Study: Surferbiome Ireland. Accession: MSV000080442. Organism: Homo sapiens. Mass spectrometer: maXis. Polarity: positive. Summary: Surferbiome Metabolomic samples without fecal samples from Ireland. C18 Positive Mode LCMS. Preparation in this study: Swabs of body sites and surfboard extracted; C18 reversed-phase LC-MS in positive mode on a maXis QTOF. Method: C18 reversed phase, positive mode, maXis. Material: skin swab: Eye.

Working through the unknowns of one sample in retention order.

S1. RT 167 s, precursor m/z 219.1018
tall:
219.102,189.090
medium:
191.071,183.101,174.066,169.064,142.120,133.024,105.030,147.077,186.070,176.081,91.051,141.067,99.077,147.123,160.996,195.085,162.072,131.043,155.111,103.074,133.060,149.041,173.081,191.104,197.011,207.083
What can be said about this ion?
Ion formula C13H15O3+; adduct and structure open. Much of the strong signal is not assigned to this ion.

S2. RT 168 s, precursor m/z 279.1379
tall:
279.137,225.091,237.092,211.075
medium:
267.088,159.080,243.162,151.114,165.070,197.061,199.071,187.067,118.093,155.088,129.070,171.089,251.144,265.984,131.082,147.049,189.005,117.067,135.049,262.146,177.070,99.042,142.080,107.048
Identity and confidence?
Tentative composition C19H19O2+.

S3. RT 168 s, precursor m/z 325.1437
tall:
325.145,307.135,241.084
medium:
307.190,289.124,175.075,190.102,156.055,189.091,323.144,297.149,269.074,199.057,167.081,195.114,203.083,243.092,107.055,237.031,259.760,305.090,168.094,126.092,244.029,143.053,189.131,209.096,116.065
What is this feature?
Tentative composition C20H21O4+.

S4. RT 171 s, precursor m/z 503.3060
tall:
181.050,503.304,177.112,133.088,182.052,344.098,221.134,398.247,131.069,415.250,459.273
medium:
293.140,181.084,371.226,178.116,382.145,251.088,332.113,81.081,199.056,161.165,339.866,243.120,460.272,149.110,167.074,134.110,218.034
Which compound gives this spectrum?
Ion formula C22H47O12+; adduct and structure open. A better scan would help confirm this. Much of the strong signal is not assigned to this ion.

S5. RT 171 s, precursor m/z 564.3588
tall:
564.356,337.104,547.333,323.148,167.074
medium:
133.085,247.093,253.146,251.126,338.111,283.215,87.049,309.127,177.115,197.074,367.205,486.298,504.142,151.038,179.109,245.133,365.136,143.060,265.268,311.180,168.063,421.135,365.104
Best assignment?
Ion formula C24H54NO13+; adduct and structure open. A better scan would help confirm this.

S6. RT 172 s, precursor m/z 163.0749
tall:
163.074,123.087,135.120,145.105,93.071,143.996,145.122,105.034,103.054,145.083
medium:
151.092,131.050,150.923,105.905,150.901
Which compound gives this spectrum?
Tentative composition C10H11O2+. A better scan would help confirm this.

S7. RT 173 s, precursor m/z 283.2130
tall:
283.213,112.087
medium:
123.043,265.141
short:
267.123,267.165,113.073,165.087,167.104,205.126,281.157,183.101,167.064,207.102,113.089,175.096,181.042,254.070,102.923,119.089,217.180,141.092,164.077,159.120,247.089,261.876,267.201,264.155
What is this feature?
No annotation.

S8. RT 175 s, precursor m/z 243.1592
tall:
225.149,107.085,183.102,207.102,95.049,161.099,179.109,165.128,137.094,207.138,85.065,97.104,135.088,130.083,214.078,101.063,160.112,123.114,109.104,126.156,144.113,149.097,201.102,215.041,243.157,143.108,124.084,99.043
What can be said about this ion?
Tentative composition C13H23O4+. Much of the strong signal is not assigned to this ion.

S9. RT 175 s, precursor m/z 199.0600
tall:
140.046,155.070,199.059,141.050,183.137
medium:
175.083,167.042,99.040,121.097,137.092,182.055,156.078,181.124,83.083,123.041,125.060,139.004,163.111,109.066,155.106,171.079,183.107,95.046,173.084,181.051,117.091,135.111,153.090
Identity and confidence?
Tentatively Syringic acid, COc1cc(C(=O)O)cc(OC)c1O or a related isomer (C9H10O5, [M+H]+). Much of the strong signal is not assigned to this ion.

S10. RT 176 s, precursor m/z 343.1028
tall:
181.050 [C9H9O4+ (loss of C6H10O5)],163.076 [C10H11O2+ (loss of C5H8O7)]
medium:
105.032,182.053,199.060 [C9H11O5+ (loss of C6H8O4)],325.090,140.048
short:
164.079,213.110,343.100 [C15H19O9+ (precursor)],267.149,149.027
What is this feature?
Ion formula C15H19O9+; adduct and structure open. A better scan would help confirm this. Estimated probability 0.95.
Candidates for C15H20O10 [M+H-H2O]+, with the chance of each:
  COc1cc(C(=O)OCC2OC(O)C(O)C(O)C2O)cc(OC)c1O: 0.27
  Benzoic acid + 1O, 2MeO, O-Hex, COc1cc(C(=O)OC2OC(CO)C(O)C(O)C2O)cc(OC)c1O: 0.06
  other: 0.67

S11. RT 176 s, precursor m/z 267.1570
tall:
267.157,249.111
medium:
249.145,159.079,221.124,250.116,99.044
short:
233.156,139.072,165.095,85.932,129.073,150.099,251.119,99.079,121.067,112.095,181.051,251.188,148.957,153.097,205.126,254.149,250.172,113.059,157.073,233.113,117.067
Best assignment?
Ion formula C13H24NaO4+; adduct and structure open. A better scan would help confirm this.

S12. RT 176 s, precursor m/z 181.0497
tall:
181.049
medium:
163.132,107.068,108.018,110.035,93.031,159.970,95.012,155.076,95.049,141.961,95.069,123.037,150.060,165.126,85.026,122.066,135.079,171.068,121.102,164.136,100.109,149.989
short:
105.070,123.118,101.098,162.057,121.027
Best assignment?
Tentative composition C9H9O4+.

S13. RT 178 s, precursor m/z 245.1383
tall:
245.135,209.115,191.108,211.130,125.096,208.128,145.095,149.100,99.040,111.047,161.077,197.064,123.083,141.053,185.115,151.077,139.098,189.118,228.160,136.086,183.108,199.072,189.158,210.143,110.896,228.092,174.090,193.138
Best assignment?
No annotation.

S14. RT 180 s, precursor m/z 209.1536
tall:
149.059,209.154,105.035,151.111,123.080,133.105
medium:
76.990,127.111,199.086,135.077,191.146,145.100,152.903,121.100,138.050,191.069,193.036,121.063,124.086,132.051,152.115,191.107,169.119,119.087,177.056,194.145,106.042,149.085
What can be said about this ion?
Ion formula C13H21O2+; adduct and structure open. Much of the strong signal is not assigned to this ion.

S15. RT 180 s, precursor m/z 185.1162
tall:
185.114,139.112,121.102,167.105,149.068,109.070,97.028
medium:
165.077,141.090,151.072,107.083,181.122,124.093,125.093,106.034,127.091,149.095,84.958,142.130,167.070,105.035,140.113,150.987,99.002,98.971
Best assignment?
Neutral losses: H2O to 167.105, 2 H2O to 149.095. Fragments with one fitting formula: 121.102 C9H13+.
